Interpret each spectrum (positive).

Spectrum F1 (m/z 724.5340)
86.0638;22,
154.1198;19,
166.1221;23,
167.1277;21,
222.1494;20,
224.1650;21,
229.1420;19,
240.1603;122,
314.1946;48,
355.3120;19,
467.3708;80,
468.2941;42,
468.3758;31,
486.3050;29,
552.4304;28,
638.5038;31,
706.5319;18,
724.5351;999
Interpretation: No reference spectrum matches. No formula scored well. RT = 10.7 min

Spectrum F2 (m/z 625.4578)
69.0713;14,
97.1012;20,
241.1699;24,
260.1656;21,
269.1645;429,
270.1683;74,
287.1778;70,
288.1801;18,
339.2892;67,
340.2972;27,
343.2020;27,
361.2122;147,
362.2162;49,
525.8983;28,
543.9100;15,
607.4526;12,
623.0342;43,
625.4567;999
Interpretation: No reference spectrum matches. Ranked ion formulas (unconfirmed): C38H61N2O5+ (71% of fragment height). RT = 10.4 min

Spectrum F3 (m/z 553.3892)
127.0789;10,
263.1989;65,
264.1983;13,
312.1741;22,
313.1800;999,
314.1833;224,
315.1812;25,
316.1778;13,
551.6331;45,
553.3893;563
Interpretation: C30H58NaO5S+; most likely C30H58O5S as [M+Na]+. No structure assigned. RT = 10.7 min.
Ranked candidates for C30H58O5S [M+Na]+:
0.37 Didodecyl 3,3'-sulphinylbispropionate, CCCCCCCCCCCCOC(=O)CC[S+]([O-])CCC(=O)OCCCCCCCCCCCC
0.63 none of these
Fragment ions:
m/z 553.3893 C30H58NaO5S+ precursor
m/z 313.1800 C15H30NaO3S+

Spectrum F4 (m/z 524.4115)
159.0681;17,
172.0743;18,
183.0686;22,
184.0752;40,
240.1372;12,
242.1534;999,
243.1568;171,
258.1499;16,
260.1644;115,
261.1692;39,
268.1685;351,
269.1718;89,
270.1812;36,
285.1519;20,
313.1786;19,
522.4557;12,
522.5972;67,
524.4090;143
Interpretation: C34H54NO3+; most likely C34H53NO3 as [M+H]+. No structure assigned. A better scan would help confirm this. RT = 10.3 min.
Fragment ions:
m/z 524.4090 C34H54NO3+ precursor
m/z 268.1685 C18H22NO+
m/z 260.1644 C16H22NO2+
m/z 242.1534 C16H20NO+
m/z 184.0752 C12H10NO+

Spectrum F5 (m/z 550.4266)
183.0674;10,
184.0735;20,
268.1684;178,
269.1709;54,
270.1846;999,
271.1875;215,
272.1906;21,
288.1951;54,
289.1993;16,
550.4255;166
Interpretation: Best ion formula, uncertain: C36H56NO3+. RT = 10.3 min.
Ranked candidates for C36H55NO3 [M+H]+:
0.11 CCCCCC=CCC=CCCCCCCCC(=O)OCCCCCCCCCc1cc(=O)c2ccccc2[nH]1 (in silico)
0.89 none of these
Fragment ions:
m/z 550.4255 C36H56NO3+ precursor
m/z 288.1951 C18H26NO2+
m/z 270.1846 C18H24NO+
m/z 268.1684 C18H22NO+

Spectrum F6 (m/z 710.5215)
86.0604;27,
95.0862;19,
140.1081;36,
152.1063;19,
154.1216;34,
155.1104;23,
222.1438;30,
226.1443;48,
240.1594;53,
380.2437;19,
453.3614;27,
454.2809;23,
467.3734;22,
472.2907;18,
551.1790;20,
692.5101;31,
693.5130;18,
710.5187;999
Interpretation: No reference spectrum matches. No formula scored well. Losses from the precursor: H2O to 692.5101. Small ions: 95.0862 C7H11+, 86.0604 C4H8NO+. RT = 10.6 min

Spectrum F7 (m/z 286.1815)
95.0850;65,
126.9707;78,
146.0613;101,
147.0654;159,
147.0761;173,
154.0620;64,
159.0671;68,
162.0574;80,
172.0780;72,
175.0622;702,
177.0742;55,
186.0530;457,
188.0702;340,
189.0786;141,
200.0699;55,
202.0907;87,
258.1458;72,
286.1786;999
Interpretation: Probably not a sample metabolite as such: calcium adduct ion, CaC15H29NNa+. RT = 10.5 min

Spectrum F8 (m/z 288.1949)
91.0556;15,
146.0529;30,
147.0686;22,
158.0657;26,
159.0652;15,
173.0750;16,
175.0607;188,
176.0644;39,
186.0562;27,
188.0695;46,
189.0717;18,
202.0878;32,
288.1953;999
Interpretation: Composition C18H26NO2+; not identified further. A better scan would help confirm this. RT = 10.4 min

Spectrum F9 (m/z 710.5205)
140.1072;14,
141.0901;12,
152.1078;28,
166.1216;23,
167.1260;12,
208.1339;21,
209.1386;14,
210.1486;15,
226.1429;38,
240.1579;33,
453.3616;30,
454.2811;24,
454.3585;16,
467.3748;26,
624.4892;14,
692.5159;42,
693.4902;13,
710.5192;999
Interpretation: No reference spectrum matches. No formula scored well. Small ions: 140.1072 C8H14NO+. RT = 10.6 min

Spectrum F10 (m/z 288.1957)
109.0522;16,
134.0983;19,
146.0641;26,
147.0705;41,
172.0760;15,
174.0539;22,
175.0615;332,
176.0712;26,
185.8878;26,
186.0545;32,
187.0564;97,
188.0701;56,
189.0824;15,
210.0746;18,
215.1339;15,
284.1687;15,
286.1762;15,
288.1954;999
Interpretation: Composition C18H26NO2+; not identified further. A better scan would help confirm this. RT = 10.6 min

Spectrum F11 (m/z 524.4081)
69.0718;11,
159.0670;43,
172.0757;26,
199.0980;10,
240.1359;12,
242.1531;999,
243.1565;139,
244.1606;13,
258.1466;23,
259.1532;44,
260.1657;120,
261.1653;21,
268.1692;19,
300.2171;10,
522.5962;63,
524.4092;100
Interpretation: C34H54NO3+; most likely C34H53NO3 as [M+H]+. No structure assigned. A better scan would help confirm this. RT = 10.6 min.
Ranked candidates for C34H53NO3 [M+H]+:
0.15 CCCCCCCCC=CCCCCCCCC(=O)OCCCCCCCc1cc(=O)c2ccccc2[nH]1 (in silico)
0.85 none of these
Fragment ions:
m/z 524.4092 C34H54NO3+ precursor
m/z 260.1657 C16H22NO2+
m/z 242.1531 C16H20NO+

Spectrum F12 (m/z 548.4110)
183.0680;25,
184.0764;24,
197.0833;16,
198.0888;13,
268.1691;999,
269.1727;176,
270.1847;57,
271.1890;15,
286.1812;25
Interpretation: Best ion formula, uncertain: C36H54NO3+. RT = 10.4 min.
Fragment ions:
m/z 270.1847 C18H24NO+
m/z 268.1691 C18H22NO+

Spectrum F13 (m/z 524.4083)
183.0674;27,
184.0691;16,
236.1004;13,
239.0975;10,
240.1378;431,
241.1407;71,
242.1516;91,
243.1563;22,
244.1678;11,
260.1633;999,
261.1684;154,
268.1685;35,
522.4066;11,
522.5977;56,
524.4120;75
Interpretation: C34H54NO3+; most likely C34H53NO3 as [M+H]+. No structure assigned. A better scan would help confirm this. RT = 10.4 min.
Fragment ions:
m/z 524.4120 C34H54NO3+ precursor
m/z 260.1633 C16H22NO2+
m/z 240.1378 C16H18NO+

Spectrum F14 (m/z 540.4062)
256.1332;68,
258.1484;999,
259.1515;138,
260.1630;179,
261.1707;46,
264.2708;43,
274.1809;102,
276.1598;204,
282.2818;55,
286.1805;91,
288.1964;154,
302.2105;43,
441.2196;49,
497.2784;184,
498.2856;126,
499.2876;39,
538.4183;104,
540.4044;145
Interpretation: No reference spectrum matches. Ranked ion formulas (unconfirmed): C31H58NO4S+ (61% of fragment height). RT = 10.2 min

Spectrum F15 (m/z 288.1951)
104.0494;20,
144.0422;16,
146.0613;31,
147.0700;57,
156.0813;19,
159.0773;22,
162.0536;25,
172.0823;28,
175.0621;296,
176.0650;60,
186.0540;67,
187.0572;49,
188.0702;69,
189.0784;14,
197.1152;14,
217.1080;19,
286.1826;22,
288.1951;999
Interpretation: Composition C18H26NO2+; not identified further. Likely class: Quinolines and derivatives. A better scan would help confirm this. RT = 10.6 min.
Fragment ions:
m/z 288.1951 C18H26NO2+ precursor
m/z 188.0702 C11H10NO2+
m/z 175.0621 C10H9NO2+•
m/z 156.0813 C11H10N+
m/z 104.0494 C7H6N+

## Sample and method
Species: Pseudomonas aeruginosa
Mass spectrometer: impact
Preparation in this study: Cultures disrupted, extracted with 1:1 ethyl acetate/methanol, dried, resuspended in methanol with glycocholic acid; Bruker Maxis II qTOF, C18 column, 9 min water-acetonitrile gradient, positive ESI data-dependent MS/MS.
Time: 72 h
Porcine gastric mucin % w/v: 0.5
Setting: static 24-well plate, 37 C
Strain: PAO1
Medium: Romling artificial sputum medium
Study: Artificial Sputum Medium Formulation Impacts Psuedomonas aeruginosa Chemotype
